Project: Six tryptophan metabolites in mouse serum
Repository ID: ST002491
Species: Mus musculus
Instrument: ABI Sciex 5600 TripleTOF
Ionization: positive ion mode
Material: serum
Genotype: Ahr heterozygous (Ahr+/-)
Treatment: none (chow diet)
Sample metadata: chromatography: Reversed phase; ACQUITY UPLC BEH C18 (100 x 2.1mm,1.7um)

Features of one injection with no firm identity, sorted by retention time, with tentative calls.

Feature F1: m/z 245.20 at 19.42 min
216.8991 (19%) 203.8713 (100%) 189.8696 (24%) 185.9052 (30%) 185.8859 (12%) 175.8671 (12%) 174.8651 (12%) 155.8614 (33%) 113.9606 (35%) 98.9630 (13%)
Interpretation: Reads as inorganic or metal-containing ion. This scan alone may not settle the call. Confidence 0.78.

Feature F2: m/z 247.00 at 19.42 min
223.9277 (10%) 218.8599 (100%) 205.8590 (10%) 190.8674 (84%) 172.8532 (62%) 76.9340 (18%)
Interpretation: Reads as inorganic or metal-containing ion. This scan alone may not settle the call. Confidence 0.78.

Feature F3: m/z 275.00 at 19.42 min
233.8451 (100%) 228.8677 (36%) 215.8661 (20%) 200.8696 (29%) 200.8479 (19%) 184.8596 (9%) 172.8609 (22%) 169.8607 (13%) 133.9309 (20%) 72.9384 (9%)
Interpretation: Reads as inorganic or metal-containing ion. This scan alone may not settle the call. Confidence 0.78.

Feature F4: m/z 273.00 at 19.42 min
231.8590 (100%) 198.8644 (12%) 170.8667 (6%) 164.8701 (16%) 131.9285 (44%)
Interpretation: Reads as inorganic or metal-containing ion. Confidence 0.80.

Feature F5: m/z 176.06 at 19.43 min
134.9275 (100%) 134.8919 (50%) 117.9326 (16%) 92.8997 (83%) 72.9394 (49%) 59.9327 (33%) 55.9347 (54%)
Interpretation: Reads as inorganic or metal-containing ion. Confidence 0.80.

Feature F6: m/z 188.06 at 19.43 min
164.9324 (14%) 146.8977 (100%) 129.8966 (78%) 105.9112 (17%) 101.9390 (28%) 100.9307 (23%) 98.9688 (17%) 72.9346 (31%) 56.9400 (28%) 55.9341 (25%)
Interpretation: Reads as inorganic or metal-containing ion. Confidence 0.80.

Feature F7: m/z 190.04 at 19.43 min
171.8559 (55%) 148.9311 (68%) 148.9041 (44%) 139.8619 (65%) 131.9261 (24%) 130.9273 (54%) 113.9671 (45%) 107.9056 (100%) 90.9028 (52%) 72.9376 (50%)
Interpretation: Reads as inorganic or metal-containing ion. Confidence 0.80.

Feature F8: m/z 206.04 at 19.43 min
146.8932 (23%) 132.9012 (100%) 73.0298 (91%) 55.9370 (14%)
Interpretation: Reads as inorganic or metal-containing ion. This scan alone may not settle the call. Confidence 0.78.

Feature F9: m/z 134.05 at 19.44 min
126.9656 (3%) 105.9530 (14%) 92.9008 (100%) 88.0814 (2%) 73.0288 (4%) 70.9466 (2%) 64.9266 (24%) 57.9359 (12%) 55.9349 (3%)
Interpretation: Reads as inorganic or metal-containing ion. Confidence 0.80.

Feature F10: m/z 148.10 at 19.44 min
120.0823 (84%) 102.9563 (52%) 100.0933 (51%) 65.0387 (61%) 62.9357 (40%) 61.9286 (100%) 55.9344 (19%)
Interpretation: Reads as inorganic or metal-containing ion. Confidence 0.80. The spectrum may be mixed.

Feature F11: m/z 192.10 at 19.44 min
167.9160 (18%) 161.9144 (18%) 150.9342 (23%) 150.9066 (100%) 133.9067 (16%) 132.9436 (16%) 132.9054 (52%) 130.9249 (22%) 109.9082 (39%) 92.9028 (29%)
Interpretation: Reads as inorganic or metal-containing ion. This scan alone may not settle the call. Confidence 0.78.

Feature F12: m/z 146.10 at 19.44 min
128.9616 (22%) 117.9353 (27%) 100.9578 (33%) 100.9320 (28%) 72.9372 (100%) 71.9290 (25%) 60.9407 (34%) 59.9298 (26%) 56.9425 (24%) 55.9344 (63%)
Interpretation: Reads as inorganic or metal-containing ion. Confidence 0.80.

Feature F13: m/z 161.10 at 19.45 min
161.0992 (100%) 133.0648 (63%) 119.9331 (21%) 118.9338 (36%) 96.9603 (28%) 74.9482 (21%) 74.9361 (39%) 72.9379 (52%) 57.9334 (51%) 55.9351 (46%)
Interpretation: Reads as inorganic or metal-containing ion. Confidence 0.80.

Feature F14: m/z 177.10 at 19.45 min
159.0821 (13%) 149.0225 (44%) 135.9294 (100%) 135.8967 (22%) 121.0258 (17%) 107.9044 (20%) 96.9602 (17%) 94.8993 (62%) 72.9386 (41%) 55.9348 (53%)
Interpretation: Reads as inorganic or metal-containing ion. Confidence 0.80.

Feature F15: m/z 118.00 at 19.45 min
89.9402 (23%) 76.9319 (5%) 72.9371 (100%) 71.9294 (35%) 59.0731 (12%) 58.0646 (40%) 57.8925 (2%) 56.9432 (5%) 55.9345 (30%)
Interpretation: Reads as inorganic or metal-containing ion. Confidence 0.80.
